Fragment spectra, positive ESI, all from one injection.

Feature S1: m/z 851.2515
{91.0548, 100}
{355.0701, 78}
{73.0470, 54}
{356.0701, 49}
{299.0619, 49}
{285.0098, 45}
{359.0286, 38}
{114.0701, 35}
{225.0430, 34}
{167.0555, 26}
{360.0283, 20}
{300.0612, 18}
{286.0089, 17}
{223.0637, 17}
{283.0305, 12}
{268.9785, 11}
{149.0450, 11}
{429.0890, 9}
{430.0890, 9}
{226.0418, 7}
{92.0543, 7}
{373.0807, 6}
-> Likely siloxane background ion. (p = 0.95). Observed at 1402 s.

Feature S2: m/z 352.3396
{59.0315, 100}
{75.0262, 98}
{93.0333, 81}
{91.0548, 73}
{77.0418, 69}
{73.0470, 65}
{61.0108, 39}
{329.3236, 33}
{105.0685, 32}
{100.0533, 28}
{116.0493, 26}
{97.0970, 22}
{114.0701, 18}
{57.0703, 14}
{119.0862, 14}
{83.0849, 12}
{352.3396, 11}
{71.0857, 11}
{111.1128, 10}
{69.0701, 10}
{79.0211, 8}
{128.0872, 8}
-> Small ions: 116.0493 C8H6N+, 93.0333 C6H5O+, 83.0849 C6H11+, 71.0857 C5H11+, 69.0701 C5H9+. Observed at 1402 s.

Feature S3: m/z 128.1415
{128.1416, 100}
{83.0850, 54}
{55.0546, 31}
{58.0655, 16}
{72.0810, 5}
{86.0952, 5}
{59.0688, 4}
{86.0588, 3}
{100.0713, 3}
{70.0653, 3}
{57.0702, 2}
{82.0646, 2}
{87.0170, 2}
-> Small ions: 83.0850 C6H11+. Observed at 1406 s.

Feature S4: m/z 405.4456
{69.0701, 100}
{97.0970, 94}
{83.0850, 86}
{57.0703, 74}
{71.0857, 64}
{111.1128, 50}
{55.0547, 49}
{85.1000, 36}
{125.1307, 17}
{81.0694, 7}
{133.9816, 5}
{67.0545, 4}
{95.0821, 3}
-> Small ions: 83.0850 C6H11+, 81.0694 C6H9+, 71.0857 C5H11+, 69.0701 C5H9+. Observed at 1406 s.

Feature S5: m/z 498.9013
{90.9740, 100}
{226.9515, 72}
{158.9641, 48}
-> Reads as salt cluster ion (C7H3O10F6Na6+). (p = 0.96). Observed at 1400 s.

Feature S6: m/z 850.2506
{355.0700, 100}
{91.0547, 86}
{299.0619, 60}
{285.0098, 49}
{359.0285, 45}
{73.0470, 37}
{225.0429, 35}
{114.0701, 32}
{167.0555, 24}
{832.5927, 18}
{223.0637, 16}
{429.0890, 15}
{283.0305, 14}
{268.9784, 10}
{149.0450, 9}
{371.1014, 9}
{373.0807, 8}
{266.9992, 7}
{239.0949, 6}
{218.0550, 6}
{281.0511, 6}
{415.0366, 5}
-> Likely siloxane background ion. (p = 0.95). Observed at 1404 s.

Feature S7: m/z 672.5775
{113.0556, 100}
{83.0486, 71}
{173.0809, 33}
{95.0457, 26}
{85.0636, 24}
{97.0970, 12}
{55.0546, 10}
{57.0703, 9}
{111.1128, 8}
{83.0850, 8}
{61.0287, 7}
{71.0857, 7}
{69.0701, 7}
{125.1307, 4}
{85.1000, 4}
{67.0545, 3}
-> C39H78NO7+; most likely C39H74O7 as [M+NH4]+. No structure assigned. Much of the strong signal is not assigned to this ion. Observed at 1408 s.

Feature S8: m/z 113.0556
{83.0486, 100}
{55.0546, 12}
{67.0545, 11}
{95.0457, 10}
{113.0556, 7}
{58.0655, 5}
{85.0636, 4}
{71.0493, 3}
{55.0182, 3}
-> Mass differences fit H2O to 95.0457. Observed at 1407 s.

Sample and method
Organism or sample type: Caenorhabditis elegans
Instrument: Q Exactive HF
Preparation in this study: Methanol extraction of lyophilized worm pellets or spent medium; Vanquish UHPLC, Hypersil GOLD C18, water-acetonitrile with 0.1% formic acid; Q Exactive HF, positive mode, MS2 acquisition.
Material: spent medium (exo-metabolome)
Method: positive ion mode
Genotype: cest-33 mutant
Title: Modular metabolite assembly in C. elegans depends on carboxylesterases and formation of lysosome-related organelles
